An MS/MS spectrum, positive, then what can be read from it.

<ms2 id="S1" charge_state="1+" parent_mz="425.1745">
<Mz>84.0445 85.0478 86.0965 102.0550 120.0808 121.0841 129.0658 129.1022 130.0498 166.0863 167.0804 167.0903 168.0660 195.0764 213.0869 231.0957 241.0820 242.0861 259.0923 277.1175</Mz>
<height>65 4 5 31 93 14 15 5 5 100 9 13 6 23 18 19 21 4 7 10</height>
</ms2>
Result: Fragments with one fitting formula: 168.0660 C8H10NO3+, 129.0658 C5H9N2O2+, 120.0808 C8H10N+, 102.0550 C4H8NO2+, 84.0445 C4H6NO+. Ranked ion formulas (unconfirmed): C19H26N6NaO2S+, score 0.20. Observed at 1.8 min.

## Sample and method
Organism: Mus musculus
MS platform: Q Exactive
Extract: methanol-water (4:1)
Treatment: control (no sleep deprivation)
Method: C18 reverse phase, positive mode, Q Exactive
Health: healthy
Material: serum
Strain: C57BL/6N
Project: ONR Primary - plasma
Tags: sleep, GNPS, plasma, metabolomics
